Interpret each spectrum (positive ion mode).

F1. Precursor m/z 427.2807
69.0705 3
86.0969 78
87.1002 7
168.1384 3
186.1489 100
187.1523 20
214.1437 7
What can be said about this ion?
Low-mass fragments fit 86.0969 C5H12N+. Possible markers: 86.0969 (leucine or isoleucine immonium). No formula scored well. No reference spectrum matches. Observed at 5.1 min.

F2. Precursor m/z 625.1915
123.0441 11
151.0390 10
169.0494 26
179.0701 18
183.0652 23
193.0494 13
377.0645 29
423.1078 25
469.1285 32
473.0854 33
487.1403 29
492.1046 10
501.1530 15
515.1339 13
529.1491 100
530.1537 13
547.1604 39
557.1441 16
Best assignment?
Low-mass fragments fit 123.0441 C7H7O2+. No formula scored well. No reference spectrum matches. Observed at 5.1 min.

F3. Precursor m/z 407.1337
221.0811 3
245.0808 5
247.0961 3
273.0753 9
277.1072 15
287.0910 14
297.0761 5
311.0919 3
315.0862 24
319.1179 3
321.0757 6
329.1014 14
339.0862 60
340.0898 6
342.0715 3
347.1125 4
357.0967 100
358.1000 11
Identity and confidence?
No formula scored well. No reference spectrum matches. Observed at 5.0 min.

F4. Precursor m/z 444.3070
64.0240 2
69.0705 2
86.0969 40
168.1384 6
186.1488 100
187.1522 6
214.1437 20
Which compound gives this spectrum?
Low-mass fragments fit 86.0969 C5H12N+. Possible markers: 86.0969 (leucine or isoleucine immonium). No formula scored well. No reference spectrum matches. Observed at 5.1 min.

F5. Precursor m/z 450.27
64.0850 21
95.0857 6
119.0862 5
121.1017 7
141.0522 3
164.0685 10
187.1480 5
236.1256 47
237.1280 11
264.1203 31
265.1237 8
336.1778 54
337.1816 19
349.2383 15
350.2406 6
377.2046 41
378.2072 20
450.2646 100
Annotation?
Low-mass fragments fit 119.0862 C9H11+, 95.0857 C7H11+. No formula scored well. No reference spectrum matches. Observed at 5.1 min.

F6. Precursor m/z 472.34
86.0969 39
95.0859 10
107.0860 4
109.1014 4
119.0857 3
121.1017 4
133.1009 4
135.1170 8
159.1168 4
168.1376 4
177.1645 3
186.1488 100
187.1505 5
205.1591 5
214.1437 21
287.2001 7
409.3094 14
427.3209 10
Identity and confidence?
Low-mass fragments fit 95.0859 C7H11+, 86.0969 C5H12N+. Possible markers: 86.0969 (leucine or isoleucine immonium). No formula scored well. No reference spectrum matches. Observed at 5.1 min.

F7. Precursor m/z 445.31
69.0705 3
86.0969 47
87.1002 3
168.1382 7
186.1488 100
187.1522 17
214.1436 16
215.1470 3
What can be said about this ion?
Likely formula C22H38N2O6 ([M+NH4]+, ion C22H42N3O6+). Class: Peptidomimetics. What was isolated is the M+1 isotope of that ion. Estimated probability 0.88. Observed at 5.1 min.

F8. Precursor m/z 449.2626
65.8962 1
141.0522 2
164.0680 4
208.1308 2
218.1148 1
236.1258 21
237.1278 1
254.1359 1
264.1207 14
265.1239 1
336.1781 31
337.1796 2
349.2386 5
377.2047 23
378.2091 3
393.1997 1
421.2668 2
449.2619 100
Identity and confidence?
No formula scored well. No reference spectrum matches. Observed at 5.0 min.

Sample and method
Organism: Euphorbiaceae
MS platform: Q-Exactive Plus
Preparation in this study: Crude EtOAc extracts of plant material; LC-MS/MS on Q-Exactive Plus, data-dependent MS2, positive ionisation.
Extract: ethyl acetate
Method: Q-Exactive Plus, ddMS2, positive mode
Setting: New Caledonia
Material: plant crude extract
Project: New Caledonian Euphorbiaceae part2
